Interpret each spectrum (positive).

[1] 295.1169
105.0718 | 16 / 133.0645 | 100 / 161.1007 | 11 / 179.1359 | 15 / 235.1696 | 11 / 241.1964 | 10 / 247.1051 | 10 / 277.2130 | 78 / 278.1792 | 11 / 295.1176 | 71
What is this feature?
Tentative composition C15H19O6+. Eluted at 0.7 min.

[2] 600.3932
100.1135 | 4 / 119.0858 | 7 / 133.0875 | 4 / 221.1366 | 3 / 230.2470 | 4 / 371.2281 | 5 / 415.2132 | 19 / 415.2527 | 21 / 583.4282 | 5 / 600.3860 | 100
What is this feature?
Low-mass fragments fit 119.0858 C9H11+. No confident formula. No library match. Eluted at 0.9 min.

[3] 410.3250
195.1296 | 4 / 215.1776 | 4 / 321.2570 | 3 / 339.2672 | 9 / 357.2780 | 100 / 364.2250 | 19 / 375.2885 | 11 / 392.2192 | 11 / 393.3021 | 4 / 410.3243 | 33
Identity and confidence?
Tentative composition C24H44NO4+. The call may need more than this one scan. Estimated probability 0.68. Eluted at 0.7 min.
Peak assignments: m/z 410.3243 precursor; m/z 375.2885 C24H39O3+ (H2O + NH3 lost); m/z 357.2780 C24H37O2+ (2 H2O + NH3 lost); m/z 339.2672 C24H35O+ (H9NO3 lost)

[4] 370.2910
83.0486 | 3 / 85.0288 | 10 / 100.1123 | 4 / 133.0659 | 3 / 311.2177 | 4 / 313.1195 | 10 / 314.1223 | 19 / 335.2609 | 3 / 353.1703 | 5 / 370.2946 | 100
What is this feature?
Tentative composition C21H40NO4+. The call may need more than this one scan. Eluted at 0.8 min.

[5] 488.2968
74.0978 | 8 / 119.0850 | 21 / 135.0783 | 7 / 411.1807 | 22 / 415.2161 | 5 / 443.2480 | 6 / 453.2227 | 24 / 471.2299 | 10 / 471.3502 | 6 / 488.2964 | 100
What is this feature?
Tentative composition C26H43NNaO6+. Eluted at 0.9 min.

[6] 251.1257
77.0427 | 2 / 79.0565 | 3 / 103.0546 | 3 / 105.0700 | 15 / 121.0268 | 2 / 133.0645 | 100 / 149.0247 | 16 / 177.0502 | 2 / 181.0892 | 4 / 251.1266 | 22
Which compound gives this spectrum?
Precursor loses C6H10O4 to 105.0700. No confident formula. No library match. Eluted at 0.9 min.

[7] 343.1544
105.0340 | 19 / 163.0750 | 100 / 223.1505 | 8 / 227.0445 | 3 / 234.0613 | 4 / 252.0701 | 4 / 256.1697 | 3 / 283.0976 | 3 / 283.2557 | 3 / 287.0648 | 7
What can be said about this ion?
Tentative composition C20H23O5+. Another ion of the same compound would help confirm this. Estimated probability 0.75. Eluted at 0.9 min.
Peak assignments: m/z 163.0750 C10H11O2+ (C10H12O3 lost); m/z 105.0340 C7H5O+

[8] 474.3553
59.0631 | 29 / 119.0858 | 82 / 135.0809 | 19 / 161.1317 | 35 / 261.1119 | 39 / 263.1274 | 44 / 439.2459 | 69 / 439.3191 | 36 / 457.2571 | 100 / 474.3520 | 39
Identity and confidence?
Tentative composition C29H48NO4+. This scan alone may not settle the call. Estimated probability 0.81. Eluted at 0.9 min.
Peak assignments: m/z 439.3191 C29H43O3+ (H2O + NH3 lost); m/z 263.1274 C15H19O4+; m/z 261.1119 C15H17O4+; m/z 161.1317 C12H17+; m/z 135.0809 C9H11O+; m/z 119.0858 C9H11+

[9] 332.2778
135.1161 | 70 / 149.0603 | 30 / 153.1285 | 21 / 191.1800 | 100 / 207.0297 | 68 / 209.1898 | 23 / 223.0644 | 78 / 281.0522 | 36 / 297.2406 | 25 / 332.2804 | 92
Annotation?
Likely siloxane background ion. This scan alone may not settle the call. Estimated probability 0.93. Eluted at 0.9 min.

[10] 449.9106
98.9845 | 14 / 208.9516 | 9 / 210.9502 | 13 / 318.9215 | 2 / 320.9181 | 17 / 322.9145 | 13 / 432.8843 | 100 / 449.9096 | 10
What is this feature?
Likely inorganic or metal-containing ion. Estimated probability 0.80. Eluted at 0.8 min.

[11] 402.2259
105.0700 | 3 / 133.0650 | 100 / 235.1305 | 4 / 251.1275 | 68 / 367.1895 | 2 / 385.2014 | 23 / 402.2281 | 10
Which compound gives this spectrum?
Tentative composition C23H32NO5+. Estimated probability 0.67. Eluted at 0.9 min.
Peak assignments: m/z 402.2281 precursor; m/z 385.2014 C23H29O5+ (NH3 lost); m/z 251.1275 C14H19O4+ (C9H13NO lost); m/z 133.0650 C9H9O+

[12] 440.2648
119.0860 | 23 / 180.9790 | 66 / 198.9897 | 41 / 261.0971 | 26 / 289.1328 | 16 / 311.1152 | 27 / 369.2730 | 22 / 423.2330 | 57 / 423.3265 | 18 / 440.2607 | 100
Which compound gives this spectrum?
Tentative composition C20H42NO7S+. This scan alone may not settle the call. Eluted at 0.9 min.

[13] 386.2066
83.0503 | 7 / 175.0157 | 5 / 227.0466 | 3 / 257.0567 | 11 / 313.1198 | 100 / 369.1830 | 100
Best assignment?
Tentative composition C19H33NO5P+. Estimated probability 0.57. Eluted at 0.8 min.
Peak assignments: m/z 369.1830 C19H30O5P+ (NH3 lost); m/z 313.1198 C15H22O5P+ (C4H11N lost); m/z 257.0567 C11H14O5P+ (C8H19N lost); m/z 175.0157 C6H8O4P+; m/z 83.0503 C5H7O+

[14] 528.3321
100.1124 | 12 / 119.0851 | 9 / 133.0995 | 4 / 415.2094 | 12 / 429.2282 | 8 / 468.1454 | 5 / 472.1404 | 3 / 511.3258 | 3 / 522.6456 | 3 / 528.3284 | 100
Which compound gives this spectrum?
Low-mass fragments fit 119.0851 C9H11+, 100.1124 C6H14N+. Formula candidates: C31H46NO6+, score 0.14. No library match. Eluted at 0.8 min.

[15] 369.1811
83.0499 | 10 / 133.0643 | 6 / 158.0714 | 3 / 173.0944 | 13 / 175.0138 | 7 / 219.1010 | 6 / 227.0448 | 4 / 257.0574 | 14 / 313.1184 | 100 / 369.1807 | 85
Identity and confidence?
Tentative composition C21H25N2O4+. Estimated probability 0.73. Eluted at 0.8 min.
Peak assignments: m/z 369.1807 precursor; m/z 313.1184 C17H17N2O4+ (C4H8 lost); m/z 257.0574 C13H9N2O4+ (C8H16 lost); m/z 227.0448 C12H7N2O3+ (C9H18O lost); m/z 219.1010 C13H15O3+ (C8H10N2O lost); m/z 133.0643 C9H9O+; m/z 83.0499 C5H7O+

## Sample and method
Sample origin: Rattus norvegicus
Run details: time: 4 week of age; treatment: untrained control; strain: low capacity runner (LCR); sex: Male; material: plasma; method: RP LC-QTOF
Data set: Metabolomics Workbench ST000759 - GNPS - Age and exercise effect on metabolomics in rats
